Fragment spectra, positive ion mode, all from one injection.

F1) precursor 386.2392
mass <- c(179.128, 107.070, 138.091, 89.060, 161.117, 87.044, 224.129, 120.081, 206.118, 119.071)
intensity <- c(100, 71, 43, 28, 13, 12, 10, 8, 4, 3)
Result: Candidate ion formulas, none certain: C16H36NO9+ (score 0.74, explains 86%). Top candidate: [M+NH4]+ of C16H32O9. Assuming C16H36NO9+: peaks explained: 179.128 C8H19O4+, 161.117 C8H17O3+, 107.070 C4H11O3+, 89.060 C4H9O2+, 87.044 C4H7O2+. RT 0.6 min.

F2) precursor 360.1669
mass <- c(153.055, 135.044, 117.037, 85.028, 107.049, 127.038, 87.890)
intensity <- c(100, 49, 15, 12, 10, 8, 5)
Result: Candidate ion formulas, none certain: C17H30NO3S2+ (score 0.18, explains 84%); C16H26NO8+ (score 0.16, explains 73%). Small ions: 153.055 C8H9O3+, 107.049 C7H7O+, 85.028 C4H5O2+. RT 0.8 min.

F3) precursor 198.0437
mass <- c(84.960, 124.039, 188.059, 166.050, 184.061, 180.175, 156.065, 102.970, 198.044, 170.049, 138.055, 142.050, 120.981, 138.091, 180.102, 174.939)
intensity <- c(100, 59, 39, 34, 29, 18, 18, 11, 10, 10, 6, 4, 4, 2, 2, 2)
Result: Likely calcium adduct ion: CaC7H12NO3+. Estimated probability 0.63. RT 1.0 min.

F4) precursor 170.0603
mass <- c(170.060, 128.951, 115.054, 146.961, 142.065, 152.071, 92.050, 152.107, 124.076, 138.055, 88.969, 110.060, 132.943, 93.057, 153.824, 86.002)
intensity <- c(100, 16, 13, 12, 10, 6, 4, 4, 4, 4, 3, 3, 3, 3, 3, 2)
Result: Ion formula C11H8NO+; adduct and structure open. RT 1.1 min.

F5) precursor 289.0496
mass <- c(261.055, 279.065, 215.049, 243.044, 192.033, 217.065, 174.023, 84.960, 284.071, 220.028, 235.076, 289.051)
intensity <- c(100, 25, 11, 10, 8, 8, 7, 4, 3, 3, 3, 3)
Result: Candidate ion formulas, none certain: C10H13N2O6S+ (score 0.89, explains 70%). Top candidate: [M+H]+ of C10H12N2O6S. Assuming C10H13N2O6S+: main product ions: 261.055 C9H13N2O5S+, 243.044 C9H11N2O4S+, 217.065 C8H13N2O3S+, 215.049 C8H11N2O3S+, 192.033 C6H10NO4S+, 174.023 C6H8NO3S+. Mass differences fit CO to 261.055, CH2O2 to 243.044, C2H2O3 to 215.049. RT 1.1 min.

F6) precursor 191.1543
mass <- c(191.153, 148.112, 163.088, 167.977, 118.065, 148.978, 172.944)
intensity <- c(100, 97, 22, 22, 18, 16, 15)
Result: Ion C12H19N2+, likely [M+H]+ of C12H18N2; structure open. Estimated probability 0.88. RT 1.3 min.
Possible structures for C12H18N2 [M+H]+ (probability): 1-(2,3-dimethylphenyl)piperazine, Cc1cccc(N2CCNCC2)c1C 5%; 1-(2,6-dimethylphenyl)piperazine, Cc1cccc(C)c1N1CCNCC1 4%; 1-(2,4-dimethylphenyl)piperazine, Cc1ccc(N2CCNCC2)c(C)c1 3%; not listed 88%
Assigned peaks: 118.065 C8H8N+ loss of C4H11N; 148.112 C10H14N+ loss of C2H5N; 191.153 C12H19N2+ (precursor)

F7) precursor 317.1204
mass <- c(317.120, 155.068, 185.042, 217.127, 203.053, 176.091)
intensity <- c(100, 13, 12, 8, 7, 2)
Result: Ion C12H22NaO8+, likely [M+Na]+ of C12H22O8; structure open. Estimated probability 0.83. RT 1.5 min.
Assigned peaks: 155.068 C6H12NaO3+; 185.042 C6H10NaO5+; 203.053 C6H12NaO6+; 317.120 C12H22NaO8+ (precursor)

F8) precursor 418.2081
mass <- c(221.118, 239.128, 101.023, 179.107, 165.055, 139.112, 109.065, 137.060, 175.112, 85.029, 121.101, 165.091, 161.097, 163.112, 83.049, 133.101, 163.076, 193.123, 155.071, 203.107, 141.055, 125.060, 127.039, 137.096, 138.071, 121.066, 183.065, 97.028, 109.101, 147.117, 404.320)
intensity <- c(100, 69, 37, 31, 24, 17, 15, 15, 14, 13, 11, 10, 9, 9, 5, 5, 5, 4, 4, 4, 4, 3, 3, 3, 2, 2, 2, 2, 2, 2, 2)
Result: Best ion formula, uncertain: C19H32NO9+. Estimated probability 0.56. RT 1.5 min.
Assigned peaks: 83.049 C5H7O+; 85.029 C4H5O2+; 101.023 C4H5O3+; 109.065 C7H9O+; 121.101 C9H13+; 133.101 C10H13+; 137.060 C8H9O2+; 139.112 C9H15O+; 155.071 C8H11O3+; 161.097 C11H13O+; 163.076 C10H11O2+; 163.112 C11H15O+; 165.055 C9H9O3+; 165.091 C10H13O2+; 175.112 C12H15O+; 179.107 C11H15O2+; 193.123 C12H17O2+; 203.107 C13H15O2+; 221.118 C13H17O3+; 239.128 C13H19O4+

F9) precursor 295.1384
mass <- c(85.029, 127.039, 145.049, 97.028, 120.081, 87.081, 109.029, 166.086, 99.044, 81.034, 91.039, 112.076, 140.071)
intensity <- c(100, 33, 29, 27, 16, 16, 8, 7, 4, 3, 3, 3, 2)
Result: Small ions: 120.081 C8H10N+, 109.029 C6H5O2+, 87.081 C5H11O+, 85.029 C4H5O2+. Commonly read as 120.081 (phenylalanine immonium), though other structures fit. RT 1.5 min.

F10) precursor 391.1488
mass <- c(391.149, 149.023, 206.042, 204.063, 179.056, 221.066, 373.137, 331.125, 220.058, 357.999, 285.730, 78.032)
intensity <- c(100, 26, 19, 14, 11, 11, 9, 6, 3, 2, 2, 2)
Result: Not annotated. RT 1.6 min.

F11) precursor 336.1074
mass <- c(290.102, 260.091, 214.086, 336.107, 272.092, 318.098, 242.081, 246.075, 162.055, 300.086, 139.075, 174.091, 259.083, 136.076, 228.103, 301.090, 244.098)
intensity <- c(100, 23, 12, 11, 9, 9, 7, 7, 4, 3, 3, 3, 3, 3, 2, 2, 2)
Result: Ion C16H18NO7+, likely [M+H]+ of C16H17NO7; structure open. Estimated probability 0.72. RT 1.7 min.
Possible structures for C16H17NO7 [M+H]+ (probability): Salfredin A7, CC(C(=O)O)C1Cc2c(cc3c(c2O)CN(C(C)C(=O)O)C3=O)O1 13%; CCN1C(=O)c2c(cc3c(c2O)OCO3)C2=CC(O)C(O)C(O)C21 3%; not listed 84%
Assigned peaks: 162.055 C9H8NO2+; 214.086 C13H12NO2+; 242.081 C14H12NO3+ loss of C2H6O4; 272.092 C15H14NO4+ loss of CH2O2 + H2O; 290.102 C15H16NO5+ loss of CH2O2; 318.098 C16H16NO6+ loss of H2O; 336.107 C16H18NO7+ (precursor)

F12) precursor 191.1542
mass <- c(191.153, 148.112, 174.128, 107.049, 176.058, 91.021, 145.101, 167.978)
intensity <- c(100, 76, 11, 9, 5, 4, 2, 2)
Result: Candidate ion formulas, none certain: C12H19N2+ (score 0.93, explains 52%). Top candidate: [M+H]+ of C12H18N2. Assuming C12H19N2+: assigned ions: 174.128 C12H16N+, 148.112 C10H14N+. Mass differences fit NH3 to 174.128. RT 1.7 min.

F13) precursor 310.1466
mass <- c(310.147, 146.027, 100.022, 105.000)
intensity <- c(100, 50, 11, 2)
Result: Candidate ion formulas, none certain: C16H24NO3S+ (score 0.36, explains 88%). RT 1.7 min.

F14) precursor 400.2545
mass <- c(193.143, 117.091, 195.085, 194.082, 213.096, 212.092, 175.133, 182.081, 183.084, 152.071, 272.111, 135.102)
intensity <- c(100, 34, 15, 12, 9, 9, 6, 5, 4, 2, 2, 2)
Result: Best ion formula, uncertain: C17H38NO9+. Estimated probability 0.51. RT 1.7 min.
Assigned peaks: 117.091 C6H13O2+; 175.133 C9H19O3+; 182.081 C9H12NO3+; 193.143 C9H21O4+; 194.082 C10H12NO3+; 212.092 C10H14NO4+

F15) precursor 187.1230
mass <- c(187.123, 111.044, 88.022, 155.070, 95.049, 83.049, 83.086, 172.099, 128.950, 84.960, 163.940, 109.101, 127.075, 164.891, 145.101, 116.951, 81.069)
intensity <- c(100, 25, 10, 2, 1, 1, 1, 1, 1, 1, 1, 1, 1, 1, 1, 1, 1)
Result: Unknown. RT 1.8 min.

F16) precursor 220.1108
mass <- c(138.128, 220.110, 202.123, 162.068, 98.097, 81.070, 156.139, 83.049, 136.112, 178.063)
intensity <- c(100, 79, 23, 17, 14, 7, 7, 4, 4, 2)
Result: Small ions: 156.139 C9H18NO+, 138.128 C9H16N+, 98.097 C6H12N+, 81.070 C6H9+. RT 1.8 min.

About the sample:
Source: Cucumis melo
Acquired on: Q Exactive
Study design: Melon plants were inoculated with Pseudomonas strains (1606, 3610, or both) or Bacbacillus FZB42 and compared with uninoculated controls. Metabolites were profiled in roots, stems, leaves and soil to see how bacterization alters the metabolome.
Sample metadata: treatment: Pseudomonas 3610; material: leaf 4
Study: bacterized plants
Tags: Bacterized plants
